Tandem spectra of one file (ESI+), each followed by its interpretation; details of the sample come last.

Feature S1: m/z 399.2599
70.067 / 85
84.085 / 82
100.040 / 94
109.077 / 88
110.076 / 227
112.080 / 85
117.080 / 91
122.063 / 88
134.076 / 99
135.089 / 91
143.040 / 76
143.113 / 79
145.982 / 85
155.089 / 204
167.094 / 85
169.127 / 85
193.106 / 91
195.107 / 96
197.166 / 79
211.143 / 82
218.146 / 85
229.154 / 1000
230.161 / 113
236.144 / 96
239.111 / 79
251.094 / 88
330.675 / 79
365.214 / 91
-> Ion formula probably C19H35N4O5+. Retention time: 2.4 min.
Peak formulas, by exact mass: m/z 100.040 C4H6NO2+; m/z 109.077 C6H9N2+; m/z 195.107 C5H15N4O4+; m/z 197.166 C11H21N2O+; m/z 229.154 C11H21N2O3+ loss of C8H14N2O2; m/z 236.144 C17H18N+ loss of C2H17N3O5; m/z 239.111 C10H15N4O3+ loss of C9H20O2; m/z 365.214 C18H29N4O4+ loss of CH6O
Possible structures for C19H34N4O5 [M+H]+ (probability): 0.19 CCC(C)C(NC(=O)C1CCCN1C(=O)C(NC(=O)C(C)N)C(C)C)C(=O)O; 0.03 CCC(C)C(NC(=O)C1CCCN1C(=O)C(NC(=O)CN)C(C)CC)C(=O)O (in silico); 0.78 other

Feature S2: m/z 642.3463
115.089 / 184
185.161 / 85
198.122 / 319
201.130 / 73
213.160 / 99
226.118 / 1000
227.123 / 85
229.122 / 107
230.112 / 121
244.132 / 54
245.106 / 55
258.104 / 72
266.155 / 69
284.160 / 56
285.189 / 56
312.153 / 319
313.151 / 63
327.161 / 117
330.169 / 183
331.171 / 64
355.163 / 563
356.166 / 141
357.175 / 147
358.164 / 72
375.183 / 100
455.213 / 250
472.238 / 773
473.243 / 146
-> C28H48N7O10+; most likely C28H47N7O10 as [M+H]+. No structure assigned. Retention time: 2.4 min.
Peak formulas, by exact mass: m/z 213.160 C11H21N2O2+; m/z 226.118 C10H16N3O3+

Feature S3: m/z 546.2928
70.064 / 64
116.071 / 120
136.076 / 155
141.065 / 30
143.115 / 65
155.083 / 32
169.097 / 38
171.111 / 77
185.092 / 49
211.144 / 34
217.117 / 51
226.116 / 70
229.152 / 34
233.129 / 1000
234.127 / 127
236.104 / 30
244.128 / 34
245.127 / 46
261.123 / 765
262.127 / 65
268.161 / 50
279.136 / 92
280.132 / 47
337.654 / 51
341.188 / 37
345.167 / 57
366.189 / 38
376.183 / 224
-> [M+H]+ of C27H39N5O7; a weak lead is CC(N)C(=O)NC(C(=O)N1CCCC1C(=O)NC(Cc1ccc(O)cc1)C(=O)N1CCCC1C(=O)O)C(C)C or something close to it. Class: Polypeptides. Retention time: 2.4 min.
Peak formulas, by exact mass: m/z 70.064 C4H8N+; m/z 116.071 C5H10NO2+; m/z 136.076 C8H10NO+; m/z 185.092 C8H13N2O3+; m/z 233.129 C13H17N2O2+; m/z 234.127 C17H16N+; m/z 261.123 C14H17N2O3+; m/z 268.161 C8H22N5O5+
Possible structures for C27H39N5O7 [M+H]+ (probability): 0.60 CC(N)C(=O)NC(C(=O)N1CCCC1C(=O)NC(Cc1ccc(O)cc1)C(=O)N1CCCC1C(=O)O)C(C)C; 0.40 other

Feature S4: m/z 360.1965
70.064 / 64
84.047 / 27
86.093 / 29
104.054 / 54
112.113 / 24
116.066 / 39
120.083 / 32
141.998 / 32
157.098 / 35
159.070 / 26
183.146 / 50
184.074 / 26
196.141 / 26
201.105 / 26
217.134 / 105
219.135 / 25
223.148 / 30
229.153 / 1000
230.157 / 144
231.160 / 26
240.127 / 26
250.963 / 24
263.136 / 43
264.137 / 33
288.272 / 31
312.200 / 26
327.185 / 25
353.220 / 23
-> C16H30N3O4S+; most likely C16H29N3O4S as [M+H]+. No structure assigned. Retention time: 2.3 min.
Peak formulas, by exact mass: m/z 70.064 C4H8N+; m/z 104.054 C4H10NS+; m/z 217.134 C13H17N2O+ loss of C3H13NO3S; m/z 229.153 C11H21N2O3+ loss of C5H9NOS; m/z 263.136 C14H19N2O3+ loss of C2H11NOS
Possible structures for C16H29N3O4S [M+H]+ (probability): 0.26 Met-Pro-Ile, CCC(C)C(NC(=O)C1CCCN1C(=O)C(N)CCSC)C(=O)O; 0.21 Met-Pro-Leu, CSCCC(N)C(=O)N1CCCC1C(=O)NC(CC(C)C)C(=O)O; 0.53 other

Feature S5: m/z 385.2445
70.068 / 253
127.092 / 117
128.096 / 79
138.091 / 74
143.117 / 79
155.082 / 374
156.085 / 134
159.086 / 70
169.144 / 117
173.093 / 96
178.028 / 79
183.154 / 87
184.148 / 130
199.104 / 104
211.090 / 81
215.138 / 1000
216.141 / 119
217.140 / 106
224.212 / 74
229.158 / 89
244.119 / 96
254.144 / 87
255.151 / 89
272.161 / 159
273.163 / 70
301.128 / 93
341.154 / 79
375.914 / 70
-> Ion formula probably C18H33N4O5+. Retention time: 2.3 min.
Peak formulas, by exact mass: m/z 138.091 C8H12NO+; m/z 143.117 C7H15N2O+; m/z 155.082 C7H11N2O2+; m/z 159.086 C5H11N4O2+; m/z 169.144 C8H17N4+; m/z 173.093 C7H13N2O3+; m/z 199.104 C4H15N4O5+ loss of C14H18; m/z 215.138 C10H19N2O3+ loss of C8H14N2O2; m/z 224.212 C13H26N3+ loss of C5H7NO5; m/z 229.158 C16H21O+ loss of C2H12N4O4; m/z 244.119 C11H18NO5+ loss of C7H15N3; m/z 255.151 C16H19N2O+ loss of C2H14N2O4; m/z 272.161 C12H22N3O4+ loss of C6H11NO

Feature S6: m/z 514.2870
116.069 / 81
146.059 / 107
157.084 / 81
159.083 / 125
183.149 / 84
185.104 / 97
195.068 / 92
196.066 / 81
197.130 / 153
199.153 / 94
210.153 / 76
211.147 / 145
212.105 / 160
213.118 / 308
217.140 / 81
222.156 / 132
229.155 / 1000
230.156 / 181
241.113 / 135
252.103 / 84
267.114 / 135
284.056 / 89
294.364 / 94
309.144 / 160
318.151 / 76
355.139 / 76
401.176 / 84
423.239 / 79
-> C23H40N5O8+; most likely C23H39N5O8 as [M+H]+. No structure assigned. This scan alone may not settle the call. Retention time: 2.5 min.
Peak formulas, by exact mass: m/z 146.059 C9H8NO+; m/z 183.149 C10H19N2O+; m/z 185.104 C7H13N4O2+; m/z 197.130 C10H17N2O2+; m/z 211.147 C16H19+; m/z 213.118 C5H17N4O5+; m/z 222.156 C7H20N5O3+; m/z 229.155 C11H21N2O3+; m/z 241.113 C6H17N4O6+; m/z 252.103 C16H14NO2+; m/z 318.151 C14H24NO7+ loss of C9H16N4O; m/z 355.139 C17H23O8+ loss of C6H17N5

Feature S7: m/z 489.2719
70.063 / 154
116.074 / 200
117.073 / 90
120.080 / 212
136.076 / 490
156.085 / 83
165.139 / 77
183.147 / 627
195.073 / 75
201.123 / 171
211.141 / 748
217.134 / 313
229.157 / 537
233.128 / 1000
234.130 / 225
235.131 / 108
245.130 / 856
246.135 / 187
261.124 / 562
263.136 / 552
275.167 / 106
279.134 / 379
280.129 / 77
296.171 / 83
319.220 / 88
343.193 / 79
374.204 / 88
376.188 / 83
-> [M+H]+ of C25H36N4O6; a weak lead is CC(C)CC(N)C(=O)N1CCCC1C(=O)NC(Cc1ccc(O)cc1)C(=O)N1CCCC1C(=O)O or something close to it. Class: Polypeptides. Retention time: 2.5 min.
Peak formulas, by exact mass: m/z 120.080 C8H10N+; m/z 136.076 C8H10NO+; m/z 165.139 C10H17N2+; m/z 195.073 C4H11N4O5+; m/z 201.123 C9H17N2O3+; m/z 211.141 C6H19N4O4+; m/z 217.134 C13H17N2O+; m/z 233.128 C13H17N2O2+; m/z 263.136 C9H19N4O5+; m/z 279.134 C14H19N2O4+; m/z 280.129 C13H18N3O4+; m/z 374.204 C20H28N3O4+ loss of C5H9NO2
Possible structures for C25H36N4O6 [M+H]+ (probability): 0.18 CC(C)CC(N)C(=O)N1CCCC1C(=O)NC(Cc1ccc(O)cc1)C(=O)N1CCCC1C(=O)O; 0.04 CCC(C)C(N)C(=O)N1CCCC1C(=O)NC(Cc1ccc(O)cc1)C(=O)N1CCCC1C(=O)O (in silico); 0.78 other

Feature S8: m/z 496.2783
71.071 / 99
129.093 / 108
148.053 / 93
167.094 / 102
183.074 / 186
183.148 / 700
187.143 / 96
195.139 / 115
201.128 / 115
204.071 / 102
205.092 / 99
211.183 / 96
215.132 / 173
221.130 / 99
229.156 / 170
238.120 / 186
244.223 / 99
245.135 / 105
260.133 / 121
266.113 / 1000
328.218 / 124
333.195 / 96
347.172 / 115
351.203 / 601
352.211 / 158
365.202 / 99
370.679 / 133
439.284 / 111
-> Ion formula probably C23H38N5O7+. Another ion of the same compound would help confirm this. Retention time: 2.6 min.
Peak formulas, by exact mass: m/z 195.139 C12H19O2+; m/z 201.128 C14H17O+; m/z 204.071 C5H10N5O4+; m/z 205.092 C6H13N4O4+; m/z 211.183 C12H23N2O+; m/z 238.120 C11H16N3O3+; m/z 245.135 C19H17+; m/z 260.133 C9H18N5O4+; m/z 266.113 C12H16N3O4+; m/z 328.218 C11H30N5O6+ loss of C12H8O; m/z 365.202 C14H29N4O7+ loss of C9H9N

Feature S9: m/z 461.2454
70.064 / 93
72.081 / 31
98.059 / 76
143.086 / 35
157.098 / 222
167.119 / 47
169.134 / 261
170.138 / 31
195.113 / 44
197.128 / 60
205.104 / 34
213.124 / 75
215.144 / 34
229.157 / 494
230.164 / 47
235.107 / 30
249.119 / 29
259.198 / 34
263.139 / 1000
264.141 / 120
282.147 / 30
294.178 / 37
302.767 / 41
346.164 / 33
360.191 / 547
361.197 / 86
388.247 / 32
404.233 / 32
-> C20H37N4O6S+; most likely C20H36N4O6S as [M+H]+. No structure assigned. Class: Carboxylic acids and derivatives. This scan alone may not settle the call. Retention time: 2.5 min.
Peak formulas, by exact mass: m/z 70.064 C4H8N+; m/z 98.059 C5H8NO+; m/z 157.098 C7H13N2O2+; m/z 167.119 C9H15N2O+; m/z 169.134 C9H17N2O+; m/z 195.113 C10H15N2O2+; m/z 197.128 C10H17N2O2+; m/z 213.124 C10H17N2O3+; m/z 230.164 C14H20N3+; m/z 263.139 C14H19N2O3+ loss of C6H18N2O3S
Possible structures for C20H36N4O6S [M+H]+ (probability): 0.10 CCC(C)C(NC(=O)C1CCCN1C(=O)C(CCSC)NC(=O)C(N)C(C)O)C(=O)O (in silico); 0.05 CSCCC(NC(=O)C(N)C(C)O)C(=O)N1CCCC1C(=O)NC(CC(C)C)C(=O)O (in silico); 0.85 other

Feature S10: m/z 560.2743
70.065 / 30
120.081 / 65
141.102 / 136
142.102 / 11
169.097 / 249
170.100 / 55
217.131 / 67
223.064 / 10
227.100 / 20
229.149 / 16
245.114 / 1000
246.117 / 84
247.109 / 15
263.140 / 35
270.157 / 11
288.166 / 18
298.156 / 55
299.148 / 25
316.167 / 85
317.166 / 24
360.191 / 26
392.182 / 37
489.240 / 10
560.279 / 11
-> Likely CC(N)C(=O)N1CCCC1C(=O)NC(Cc1ccccc1)C(=O)N1CCCC1C(=O)NC(CCC(=O)O)C(=O)O or a close isomer (C27H37N5O8, [M+H]+). Class: Polypeptides. Retention time: 2.4 min.
Peak formulas, by exact mass: m/z 120.081 C8H10N+; m/z 141.102 C7H13N2O+; m/z 169.097 C8H13N2O2+
Possible structures for C27H37N5O8 [M+H]+ (probability): 0.77 CC(N)C(=O)N1CCCC1C(=O)NC(Cc1ccccc1)C(=O)N1CCCC1C(=O)NC(CCC(=O)O)C(=O)O; 0.23 other

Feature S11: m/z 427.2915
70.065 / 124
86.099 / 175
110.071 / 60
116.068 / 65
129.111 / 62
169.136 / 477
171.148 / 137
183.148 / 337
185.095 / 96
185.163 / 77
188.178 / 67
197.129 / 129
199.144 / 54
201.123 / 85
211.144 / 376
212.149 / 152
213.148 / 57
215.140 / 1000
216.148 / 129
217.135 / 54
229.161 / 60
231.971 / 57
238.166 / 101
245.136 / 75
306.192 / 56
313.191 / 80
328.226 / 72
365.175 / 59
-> C21H39N4O5+; most likely C21H38N4O5 as [M+H]+. No structure assigned. Retention time: 2.5 min.
Peak formulas, by exact mass: m/z 70.065 C4H8N+; m/z 110.071 C5H8N3+; m/z 171.148 C9H19N2O+; m/z 183.148 C10H19N2O+; m/z 185.095 C13H13O+; m/z 185.163 C10H21N2O+; m/z 197.129 C10H17N2O2+; m/z 199.144 C10H19N2O2+; m/z 201.123 C9H17N2O3+; m/z 211.144 C11H19N2O2+; m/z 215.140 C10H19N2O3+; m/z 216.148 C13H18N3+; m/z 217.135 C13H17N2O+; m/z 229.161 C16H21O+ loss of C5H18N4O4; m/z 238.166 C10H24NO5+ loss of C11H15N3; m/z 245.136 C12H21O5+ loss of C9H18N4; m/z 313.191 C19H25N2O2+ loss of C2H14N2O3
Possible structures for C21H38N4O5 [M+H]+ (probability): 0.23 CC(C)CC(NC(=O)C(N)C(C)C)C(=O)N1CCCC1C(=O)NC(C(=O)O)C(C)C; 0.09 CCC(C)C(NC(=O)C(N)C(C)C)C(=O)N1CCCC1C(=O)NC(C(=O)O)C(C)C (in silico); 0.68 other

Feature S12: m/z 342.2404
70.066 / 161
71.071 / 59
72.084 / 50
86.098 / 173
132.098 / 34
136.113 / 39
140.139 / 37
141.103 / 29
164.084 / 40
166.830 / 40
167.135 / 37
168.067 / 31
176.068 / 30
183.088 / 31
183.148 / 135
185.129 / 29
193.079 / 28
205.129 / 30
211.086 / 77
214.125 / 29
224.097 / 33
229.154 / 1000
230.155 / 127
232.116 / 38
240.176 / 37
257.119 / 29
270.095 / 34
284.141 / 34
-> [M+H]+ of C17H31N3O4; a weak lead is diprotin A, CCC(C)C(N)C(=O)N1CCCC1C(=O)NC(C(=O)O)C(C)CC or something close to it. Class: Carboxylic acids and derivatives. Retention time: 2.4 min.
Peak formulas, by exact mass: m/z 70.066 C4H8N+; m/z 86.098 C5H12N+; m/z 183.148 C10H19N2O+ loss of C7H13NO3; m/z 229.154 C11H21N2O3+ loss of C6H11NO
Possible structures for C17H31N3O4 [M+H]+ (probability): 0.34 diprotin A, CCC(C)C(N)C(=O)N1CCCC1C(=O)NC(C(=O)O)C(C)CC; 0.05 Leu-Pro-Ile, CCC(C)C(NC(=O)C1CCCN1C(=O)C(N)CC(C)C)C(=O)O; 0.04 CCC(C)C(N)C(=O)N1CCCC1C(=O)NC(C(=O)OC)C(C)C (in silico); 0.04 Ile-Pro-Leu, CCC(C)C(N)C(=O)N1CCCC1C(=O)NC(CC(C)C)C(=O)O; 0.53 other

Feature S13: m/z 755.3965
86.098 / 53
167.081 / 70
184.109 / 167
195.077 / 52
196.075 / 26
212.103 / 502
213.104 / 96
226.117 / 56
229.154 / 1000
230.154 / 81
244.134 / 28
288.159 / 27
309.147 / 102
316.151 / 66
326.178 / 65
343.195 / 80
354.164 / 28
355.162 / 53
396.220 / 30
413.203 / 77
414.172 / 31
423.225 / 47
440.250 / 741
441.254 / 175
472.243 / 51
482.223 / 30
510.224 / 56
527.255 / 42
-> C33H55N8O12+; most likely C33H54N8O12 as [M+H]+. No structure assigned. Retention time: 2.6 min.
Peak formulas, by exact mass: m/z 86.098 C5H12N+; m/z 167.081 C8H11N2O2+; m/z 195.077 C9H11N2O3+; m/z 212.103 C9H14N3O3+

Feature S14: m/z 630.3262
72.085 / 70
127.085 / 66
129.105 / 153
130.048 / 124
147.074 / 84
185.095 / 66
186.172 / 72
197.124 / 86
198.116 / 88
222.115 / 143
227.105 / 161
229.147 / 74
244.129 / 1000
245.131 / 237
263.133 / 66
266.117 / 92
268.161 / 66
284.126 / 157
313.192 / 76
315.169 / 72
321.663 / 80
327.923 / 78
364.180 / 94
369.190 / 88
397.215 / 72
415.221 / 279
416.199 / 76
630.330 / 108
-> C30H44N7O8+; most likely C30H43N7O8 as [M+H]+. No structure assigned. This scan alone may not settle the call. Retention time: 2.3 min.
Peak formulas, by exact mass: m/z 185.095 C13H13O+; m/z 186.172 C8H20N5+; m/z 197.124 C5H17N4O4+; m/z 229.147 C13H17N4+; m/z 263.133 C9H19N4O5+; m/z 268.161 C8H22N5O5+; m/z 630.330 precursor
Possible structures for C30H43N7O8 [M+H]+ (probability): 0.15 NCCCCC(NC(=O)C1CCC(=O)N1)C(=O)NC(Cc1ccccc1)C(=O)N1CCCC1C(=O)NC(CCC(N)=O)C(=O)O (in silico); 0.85 other

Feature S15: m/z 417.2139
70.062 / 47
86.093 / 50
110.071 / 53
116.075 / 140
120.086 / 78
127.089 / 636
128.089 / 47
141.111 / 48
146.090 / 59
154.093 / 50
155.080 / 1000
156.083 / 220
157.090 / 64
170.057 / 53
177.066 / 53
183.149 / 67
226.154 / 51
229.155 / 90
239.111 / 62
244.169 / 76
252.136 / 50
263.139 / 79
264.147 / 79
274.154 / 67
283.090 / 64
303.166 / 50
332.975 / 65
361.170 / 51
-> Ion formula probably C21H29N4O5+. Retention time: 2.5 min.
Peak formulas, by exact mass: m/z 110.071 C5H8N3+; m/z 155.080 C7H11N2O2+; m/z 170.057 C6H8N3O3+; m/z 177.066 C9H9N2O2+; m/z 183.149 C10H19N2O+; m/z 226.154 C11H20N3O2+ loss of C10H9NO3; m/z 229.155 C11H21N2O3+ loss of C10H8N2O2; m/z 239.111 C10H15N4O3+ loss of C11H14O2; m/z 244.169 C16H22NO+ loss of C5H7N3O4; m/z 263.139 C14H19N2O3+ loss of C7H10N2O2; m/z 264.147 C17H18N3+ loss of C4H11NO5; m/z 274.154 C15H20N3O2+ loss of C6H9NO3; m/z 303.166 C12H23N4O5+ loss of C9H6
Possible structures for C21H28N4O5 [M+H]+ (probability): 0.09 NCC(=O)N1CCCC1C(=O)NC(Cc1ccccc1)C(=O)N1CCCC1C(=O)O (in silico); 0.04 NCC(=O)N1CCCC1C(=O)N1CCCC1C(=O)NC(Cc1ccccc1)C(=O)O (in silico); 0.87 other

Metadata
Species: Pseudomonas aeruginosa
Acquired on: microTOF LC
Run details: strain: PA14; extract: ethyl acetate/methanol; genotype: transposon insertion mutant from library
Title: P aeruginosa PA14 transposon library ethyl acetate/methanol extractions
